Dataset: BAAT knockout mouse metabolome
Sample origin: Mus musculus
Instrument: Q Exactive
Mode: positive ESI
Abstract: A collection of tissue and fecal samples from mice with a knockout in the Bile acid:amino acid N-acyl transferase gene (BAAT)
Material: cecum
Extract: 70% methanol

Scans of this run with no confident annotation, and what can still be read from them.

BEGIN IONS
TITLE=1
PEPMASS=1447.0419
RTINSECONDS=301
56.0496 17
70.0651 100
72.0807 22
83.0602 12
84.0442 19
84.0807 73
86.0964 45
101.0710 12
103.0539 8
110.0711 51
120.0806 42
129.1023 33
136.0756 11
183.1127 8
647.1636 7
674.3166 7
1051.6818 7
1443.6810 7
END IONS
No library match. No confident formula. By mass alone: 136.0756 C8H10NO+, 129.1023 C6H13N2O+, 120.0806 C8H10N+, 110.0711 C5H8N3+, 103.0539 C8H7+, 101.0710 C4H9N2O+, 86.0964 C5H12N+, 84.0807 C5H10N+, 84.0442 C4H6NO+, 83.0602 C4H7N2+, 72.0807 C4H10N+, 70.0651 C4H8N+, 56.0496 C3H6N+. Commonly read as 120.0806 (phenylalanine immonium), 110.0711 (histidine immonium), 86.0964 (leucine or isoleucine immonium), though other structures fit.

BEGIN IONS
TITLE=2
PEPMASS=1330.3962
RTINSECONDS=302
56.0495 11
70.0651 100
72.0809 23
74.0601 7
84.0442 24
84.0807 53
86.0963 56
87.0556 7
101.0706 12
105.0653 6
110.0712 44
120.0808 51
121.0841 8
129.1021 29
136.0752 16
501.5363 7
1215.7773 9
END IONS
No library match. No confident formula. By mass alone: 136.0752 C8H10NO+, 129.1021 C6H13N2O+, 120.0808 C8H10N+, 110.0712 C5H8N3+, 105.0653 C3H9N2O2+, 101.0706 C4H9N2O+, 87.0556 C3H7N2O+, 86.0963 C5H12N+, 84.0807 C5H10N+, 84.0442 C4H6NO+, 74.0601 C3H8NO+, 72.0809 C4H10N+, 70.0651 C4H8N+, 56.0495 C3H6N+. Commonly read as 136.0752 (tyrosine immonium), 120.0808 (phenylalanine immonium), 110.0712 (histidine immonium), though other structures fit.

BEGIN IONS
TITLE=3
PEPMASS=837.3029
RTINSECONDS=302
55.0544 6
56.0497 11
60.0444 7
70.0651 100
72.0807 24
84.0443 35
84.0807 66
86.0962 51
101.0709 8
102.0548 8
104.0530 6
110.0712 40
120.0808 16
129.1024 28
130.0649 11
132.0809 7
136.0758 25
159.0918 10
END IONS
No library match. No confident formula. By mass alone: 159.0918 C10H11N2+, 136.0758 C8H10NO+, 132.0809 C9H10N+, 130.0649 C9H8N+, 129.1024 C6H13N2O+, 120.0808 C8H10N+, 110.0712 C5H8N3+, 102.0548 C4H8NO2+, 101.0709 C4H9N2O+, 86.0962 C5H12N+, 84.0807 C5H10N+, 84.0443 C4H6NO+, 72.0807 C4H10N+, 70.0651 C4H8N+, 60.0444 C2H6NO+, 56.0497 C3H6N+, 55.0544 C4H7+. Commonly read as 136.0758 (tyrosine immonium), 120.0808 (phenylalanine immonium), 110.0712 (histidine immonium), though other structures fit.

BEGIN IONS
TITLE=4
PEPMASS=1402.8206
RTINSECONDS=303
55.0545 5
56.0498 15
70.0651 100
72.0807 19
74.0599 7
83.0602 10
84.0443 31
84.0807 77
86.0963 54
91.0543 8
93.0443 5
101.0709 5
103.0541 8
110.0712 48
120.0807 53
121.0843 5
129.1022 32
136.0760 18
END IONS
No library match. No confident formula. By mass alone: 136.0760 C8H10NO+, 129.1022 C6H13N2O+, 120.0807 C8H10N+, 110.0712 C5H8N3+, 103.0541 C8H7+, 101.0709 C4H9N2O+, 93.0443 C5H5N2+, 91.0543 C7H7+, 86.0963 C5H12N+, 84.0807 C5H10N+, 84.0443 C4H6NO+, 83.0602 C4H7N2+, 74.0599 C3H8NO+, 72.0807 C4H10N+, 70.0651 C4H8N+, 56.0498 C3H6N+, 55.0545 C4H7+. Commonly read as 136.0760 (tyrosine immonium), 120.0807 (phenylalanine immonium), 110.0712 (histidine immonium), though other structures fit.

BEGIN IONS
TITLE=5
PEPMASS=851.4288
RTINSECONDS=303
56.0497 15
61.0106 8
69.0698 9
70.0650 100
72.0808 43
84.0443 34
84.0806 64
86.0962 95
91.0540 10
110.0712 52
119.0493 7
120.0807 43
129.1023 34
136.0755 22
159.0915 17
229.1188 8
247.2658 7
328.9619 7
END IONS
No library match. No confident formula. By mass alone: 159.0915 C10H11N2+, 136.0755 C8H10NO+, 129.1023 C6H13N2O+, 120.0807 C8H10N+, 110.0712 C5H8N3+, 91.0540 C7H7+, 86.0962 C5H12N+, 84.0806 C5H10N+, 84.0443 C4H6NO+, 72.0808 C4H10N+, 70.0650 C4H8N+, 69.0698 C5H9+, 56.0497 C3H6N+. Commonly read as 159.0915 (tryptophan immonium), 136.0755 (tyrosine immonium), 120.0807 (phenylalanine immonium), though other structures fit.

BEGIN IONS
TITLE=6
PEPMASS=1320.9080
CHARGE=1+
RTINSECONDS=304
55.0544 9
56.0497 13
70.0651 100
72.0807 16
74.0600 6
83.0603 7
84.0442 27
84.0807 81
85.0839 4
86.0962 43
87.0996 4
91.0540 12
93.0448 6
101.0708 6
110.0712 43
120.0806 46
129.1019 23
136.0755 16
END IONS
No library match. No confident formula. By mass alone: 136.0755 C8H10NO+, 129.1019 C6H13N2O+, 120.0806 C8H10N+, 110.0712 C5H8N3+, 101.0708 C4H9N2O+, 93.0448 C5H5N2+, 91.0540 C7H7+, 86.0962 C5H12N+, 84.0807 C5H10N+, 84.0442 C4H6NO+, 83.0603 C4H7N2+, 74.0600 C3H8NO+, 72.0807 C4H10N+, 70.0651 C4H8N+, 56.0497 C3H6N+, 55.0544 C4H7+. Commonly read as 136.0755 (tyrosine immonium), 120.0806 (phenylalanine immonium), 110.0712 (histidine immonium), though other structures fit.

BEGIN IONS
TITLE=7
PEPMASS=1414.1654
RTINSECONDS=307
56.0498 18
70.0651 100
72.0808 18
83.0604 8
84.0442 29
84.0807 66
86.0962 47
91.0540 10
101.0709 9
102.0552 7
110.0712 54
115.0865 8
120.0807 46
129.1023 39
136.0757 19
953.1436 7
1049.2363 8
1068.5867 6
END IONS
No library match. No confident formula. By mass alone: 136.0757 C8H10NO+, 129.1023 C6H13N2O+, 120.0807 C8H10N+, 115.0865 C5H11N2O+, 110.0712 C5H8N3+, 102.0552 C4H8NO2+, 101.0709 C4H9N2O+, 91.0540 C7H7+, 86.0962 C5H12N+, 84.0807 C5H10N+, 84.0442 C4H6NO+, 83.0604 C4H7N2+, 72.0808 C4H10N+, 70.0651 C4H8N+, 56.0498 C3H6N+. Commonly read as 136.0757 (tyrosine immonium), 120.0807 (phenylalanine immonium), 110.0712 (histidine immonium), though other structures fit.

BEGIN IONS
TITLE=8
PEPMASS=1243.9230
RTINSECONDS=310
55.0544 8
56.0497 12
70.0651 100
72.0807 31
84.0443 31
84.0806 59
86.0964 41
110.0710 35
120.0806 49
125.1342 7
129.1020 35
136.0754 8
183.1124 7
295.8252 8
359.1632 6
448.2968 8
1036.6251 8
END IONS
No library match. No confident formula. By mass alone: 136.0754 C8H10NO+, 129.1020 C6H13N2O+, 120.0806 C8H10N+, 110.0710 C5H8N3+, 86.0964 C5H12N+, 84.0806 C5H10N+, 84.0443 C4H6NO+, 72.0807 C4H10N+, 70.0651 C4H8N+, 56.0497 C3H6N+, 55.0544 C4H7+. Commonly read as 120.0806 (phenylalanine immonium), 110.0710 (histidine immonium), 86.0964 (leucine or isoleucine immonium), though other structures fit.

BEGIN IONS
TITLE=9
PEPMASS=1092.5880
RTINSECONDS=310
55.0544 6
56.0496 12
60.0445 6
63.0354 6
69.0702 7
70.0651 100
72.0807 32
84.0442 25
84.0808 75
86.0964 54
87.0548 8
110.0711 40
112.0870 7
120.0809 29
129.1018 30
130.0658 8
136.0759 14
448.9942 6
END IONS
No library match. No confident formula. By mass alone: 136.0759 C8H10NO+, 129.1018 C6H13N2O+, 120.0809 C8H10N+, 112.0870 C5H10N3+, 110.0711 C5H8N3+, 87.0548 C3H7N2O+, 86.0964 C5H12N+, 84.0808 C5H10N+, 84.0442 C4H6NO+, 72.0807 C4H10N+, 70.0651 C4H8N+, 69.0702 C5H9+, 60.0445 C2H6NO+, 56.0496 C3H6N+, 55.0544 C4H7+. Commonly read as 120.0809 (phenylalanine immonium), 110.0711 (histidine immonium), 86.0964 (leucine or isoleucine immonium), though other structures fit.

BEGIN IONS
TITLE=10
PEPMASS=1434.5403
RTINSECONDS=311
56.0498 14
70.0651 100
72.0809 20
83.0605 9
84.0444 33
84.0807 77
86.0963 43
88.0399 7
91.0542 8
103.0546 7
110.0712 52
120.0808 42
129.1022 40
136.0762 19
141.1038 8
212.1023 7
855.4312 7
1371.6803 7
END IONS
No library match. No confident formula. By mass alone: 136.0762 C8H10NO+, 129.1022 C6H13N2O+, 120.0808 C8H10N+, 110.0712 C5H8N3+, 103.0546 C8H7+, 91.0542 C7H7+, 86.0963 C5H12N+, 84.0807 C5H10N+, 84.0444 C4H6NO+, 83.0605 C4H7N2+, 72.0809 C4H10N+, 70.0651 C4H8N+, 56.0498 C3H6N+. Commonly read as 136.0762 (tyrosine immonium), 120.0808 (phenylalanine immonium), 110.0712 (histidine immonium), though other structures fit.

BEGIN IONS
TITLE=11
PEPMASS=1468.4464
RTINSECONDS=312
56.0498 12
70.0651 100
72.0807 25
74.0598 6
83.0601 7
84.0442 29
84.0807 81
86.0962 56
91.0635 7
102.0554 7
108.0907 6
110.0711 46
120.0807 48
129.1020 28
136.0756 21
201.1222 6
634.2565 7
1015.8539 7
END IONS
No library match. No confident formula. By mass alone: 136.0756 C8H10NO+, 129.1020 C6H13N2O+, 120.0807 C8H10N+, 110.0711 C5H8N3+, 102.0554 C4H8NO2+, 86.0962 C5H12N+, 84.0807 C5H10N+, 84.0442 C4H6NO+, 83.0601 C4H7N2+, 74.0598 C3H8NO+, 72.0807 C4H10N+, 70.0651 C4H8N+, 56.0498 C3H6N+. Commonly read as 136.0756 (tyrosine immonium), 120.0807 (phenylalanine immonium), 110.0711 (histidine immonium), though other structures fit.

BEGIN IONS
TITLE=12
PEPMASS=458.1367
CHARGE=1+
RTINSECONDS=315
70.0649 9 C4H8N+
81.0697 6 C6H9+
95.0853 5 C7H11+
116.0704 12 C5H10NO2+
182.0599 6
228.0473 100 C13H10NOS+
256.0419 8 C14H10NO2S+
274.0523 16 C14H12NO3S+
315.0788 42 C16H15N2O3S+
343.0735 23 C17H15N2O4S+
END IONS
Best ion formula, uncertain: C22H24N3O6S+. Class: Carboxylic acids and derivatives. Estimated probability 0.65.
Chance of each structure for C22H23N3O6S [M+H]+: O=C(NC(CO)C(=O)N1CCCC1C(=O)O)C1CSC(c2ccc3ccccc3c2O)=N1 (in silico), p=0.16; not listed, p=0.84

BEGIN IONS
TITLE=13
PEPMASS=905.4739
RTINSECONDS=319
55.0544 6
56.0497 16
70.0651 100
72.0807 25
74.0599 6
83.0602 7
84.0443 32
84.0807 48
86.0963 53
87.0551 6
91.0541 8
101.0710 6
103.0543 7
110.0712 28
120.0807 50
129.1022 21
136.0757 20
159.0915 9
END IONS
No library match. No confident formula. By mass alone: 159.0915 C10H11N2+, 136.0757 C8H10NO+, 129.1022 C6H13N2O+, 120.0807 C8H10N+, 110.0712 C5H8N3+, 103.0543 C8H7+, 101.0710 C4H9N2O+, 91.0541 C7H7+, 87.0551 C3H7N2O+, 86.0963 C5H12N+, 84.0807 C5H10N+, 84.0443 C4H6NO+, 83.0602 C4H7N2+, 74.0599 C3H8NO+, 72.0807 C4H10N+, 70.0651 C4H8N+, 56.0497 C3H6N+, 55.0544 C4H7+. Commonly read as 136.0757 (tyrosine immonium), 120.0807 (phenylalanine immonium), 110.0712 (histidine immonium), though other structures fit.

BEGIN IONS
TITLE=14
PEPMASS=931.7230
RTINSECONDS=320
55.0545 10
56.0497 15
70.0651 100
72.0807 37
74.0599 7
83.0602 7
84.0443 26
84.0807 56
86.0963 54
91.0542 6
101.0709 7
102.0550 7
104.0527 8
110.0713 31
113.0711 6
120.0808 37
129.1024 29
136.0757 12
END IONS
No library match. No confident formula. By mass alone: 136.0757 C8H10NO+, 129.1024 C6H13N2O+, 120.0808 C8H10N+, 113.0711 C5H9N2O+, 110.0713 C5H8N3+, 102.0550 C4H8NO2+, 101.0709 C4H9N2O+, 91.0542 C7H7+, 86.0963 C5H12N+, 84.0807 C5H10N+, 84.0443 C4H6NO+, 83.0602 C4H7N2+, 74.0599 C3H8NO+, 72.0807 C4H10N+, 70.0651 C4H8N+, 56.0497 C3H6N+, 55.0545 C4H7+. Commonly read as 120.0808 (phenylalanine immonium), 110.0713 (histidine immonium), 86.0963 (leucine or isoleucine immonium), though other structures fit.

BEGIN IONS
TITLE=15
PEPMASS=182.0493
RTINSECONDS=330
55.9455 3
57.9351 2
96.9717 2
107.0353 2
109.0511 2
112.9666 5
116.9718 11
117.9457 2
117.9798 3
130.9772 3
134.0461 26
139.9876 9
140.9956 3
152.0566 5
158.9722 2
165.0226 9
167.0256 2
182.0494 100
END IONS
C6H8N5S+; most likely C6H7N5S as [M+H]+. No structure assigned.

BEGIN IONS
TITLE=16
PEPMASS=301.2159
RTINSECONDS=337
55.0544 15 C4H7+
67.0543 14 C5H7+
81.0698 15 C6H9+
91.0541 16 C7H7+
93.0696 15 C7H9+
105.0698 14 C8H9+
117.0699 15 C9H9+
119.0856 14 C9H11+
129.0698 21 C10H9+
131.0852 26 C10H11+
143.0858 21 C11H11+
157.1011 17 C12H13+
171.1163 19 C13H15+
246.1355 25
257.1632 19
283.1432 48
283.2043 16 C20H27O+ (loss of H2O)
301.2149 100 C20H29O2+ (precursor)
END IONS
The ion is C20H29O2+. Estimated probability 1.00.

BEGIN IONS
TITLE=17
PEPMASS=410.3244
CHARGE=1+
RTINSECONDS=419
81.0701 8 C6H9+
83.0856 5 C6H11+
84.0807 100 C5H10N+
85.0840 13
93.0700 5 C7H9+
95.0856 4 C7H11+
108.0446 9 C6H6NO+
126.0549 68 C6H8NO2+
130.0869 7 C6H12NO2+
346.3093 5 C23H40NO+ (loss of CH2O2 + H2O)
357.2781 10 C24H37O2+ (loss of 2 H2O + NH3)
410.3243 35 C24H44NO4+ (precursor)
END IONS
Best ion formula, uncertain: C24H44NO4+. This scan alone may not settle the call. Estimated probability 0.73.

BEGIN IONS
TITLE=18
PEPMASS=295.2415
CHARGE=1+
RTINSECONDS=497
55.0544 11 C4H7+
67.0543 19 C5H7+
69.0698 9 C5H9+
79.0542 13 C6H7+
81.0697 16 C6H9+
91.0541 15 C7H7+
93.0698 15 C7H9+
95.0855 14 C7H11+
105.0697 9 C8H9+
131.0855 15 C10H11+
143.0851 9 C11H11+
145.1010 12 C11H13+
157.1006 9 C12H13+
171.1165 12 C13H15+
173.1320 8 C13H17+
199.1474 8 C15H19+ (loss of C7H12)
211.1475 10 C16H19+ (loss of C6H12)
295.2416 100 C22H31+ (precursor)
END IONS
Best ion formula, uncertain: C22H31+. Estimated probability 0.82.

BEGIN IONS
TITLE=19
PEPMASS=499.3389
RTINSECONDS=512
57.0336 8 C3H5O+
57.0700 30 C4H9+
60.0445 15
71.0853 16 C5H11+
85.1012 11 C6H13+
88.0392 68
95.0855 17 C7H11+
98.9842 27
106.0499 26
155.0105 24
209.8465 6
235.2235 7
313.2114 8
313.2725 51 C19H37O3+
314.2776 28
393.2403 10
484.3081 13
499.3378 100 C29H48NaO5+ (precursor)
END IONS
Best ion formula, uncertain: C29H48NaO5+. The call may need more than this one scan. Estimated probability 0.65.
Chance of each structure for C29H48O5 [M+Na]+: CC1=C(C)C(=O)C(CCC(C)(O)CCCC(C)CCCC(C)CCCC(C)C(=O)O)=C(C)C1=O, p=0.15; Cc1c(C)c2c(c(C)c1O)CCC(C)(CCCC(C)CCCC(C)(O)CCCC(C)C(=O)O)O2 (in silico), p=0.06; not listed, p=0.79

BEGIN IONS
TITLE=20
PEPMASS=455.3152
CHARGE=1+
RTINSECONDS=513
55.0545 13 C4H7+
67.0543 18 C5H7+
69.0698 11 C5H9+
81.0698 64 C6H9+
93.0698 12 C7H9+
95.0854 55 C7H11+
107.0854 16 C8H11+
109.1011 31 C8H13+
119.0856 9 C9H11+
123.1168 16 C9H15+
137.0959 11 C9H13O+
165.0910 100 C10H13O2+
168.1478 8
169.1225 9 C10H17O2+
191.1060 8 C12H15O2+
203.1061 8 C13H15O2+
205.1225 17 C13H17O2+
231.1372 15 C15H19O2+
END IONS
Tentatively 13'-carboxy-alpha-tocotrienol, CC(=CCCC(C)=CCCC1(C)CCc2c(C)c(O)c(C)c(C)c2O1)CCC=C(C)C(=O)O or a related isomer (C29H42O4, [M+H]+). Estimated probability 0.51.
Chance of each structure for C29H42O4 [M+H]+: 13'-carboxy-alpha-tocotrienol, CC(=CCCC(C)=CCCC1(C)CCc2c(C)c(O)c(C)c(C)c2O1)CCC=C(C)C(=O)O, p=0.36; CC(=CCCC1(C)CCc2cc(O)c(C)c(C)c2O1)CCC=C(C)CC(C)C=C(C)C(=O)O, p=0.07; not listed, p=0.57

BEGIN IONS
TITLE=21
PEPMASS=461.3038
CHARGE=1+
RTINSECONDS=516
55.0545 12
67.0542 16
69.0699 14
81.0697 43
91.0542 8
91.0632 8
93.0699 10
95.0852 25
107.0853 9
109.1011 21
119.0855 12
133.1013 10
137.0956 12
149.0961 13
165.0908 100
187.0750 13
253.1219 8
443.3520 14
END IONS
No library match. Formula candidates: C31H41O3+ (92% of fragment height). Under C31H41O3+: fragment formulas: 253.1219 C17H17O2+, 187.0750 C12H11O2+, 165.0908 C10H13O2+, 149.0961 C10H13O+, 137.0956 C9H13O+, 133.1013 C10H13+, 119.0855 C9H11+, 109.1011 C8H13+, 107.0853 C8H11+, 95.0852 C7H11+, 93.0699 C7H9+, 91.0542 C7H7+, 81.0697 C6H9+, 69.0699 C5H9+, 67.0542 C5H7+, 55.0545 C4H7+.

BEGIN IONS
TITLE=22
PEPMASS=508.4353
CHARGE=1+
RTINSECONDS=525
57.0700 8 C4H9+
69.0699 20 C5H9+
81.0701 7 C6H9+
83.0854 7 C6H11+
91.0702 8
95.0854 8 C7H11+
97.1009 5 C7H13+
104.1070 6
109.1011 6 C8H13+
149.0961 8 C10H13O+
165.0909 86 C10H13O2+
205.1223 7 C13H17O2+
283.8776 6
287.8577 5
381.1131 5
395.8851 6
427.3037 8
427.3569 100 C29H47O2+ (loss of C2H11NO2)
END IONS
Best ion formula, uncertain: C31H58NO4+. Estimated probability 0.55.

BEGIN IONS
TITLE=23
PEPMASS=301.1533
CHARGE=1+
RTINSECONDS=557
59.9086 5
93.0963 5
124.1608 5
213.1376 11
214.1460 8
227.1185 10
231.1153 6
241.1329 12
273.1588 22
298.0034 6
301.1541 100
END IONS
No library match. Formula candidates: C17H21N2O3+ (60% of fragment height); C13H27NaO4P+ (60% of fragment height). Neutral losses: CO to 273.1588, C2H4O2 to 241.1329.
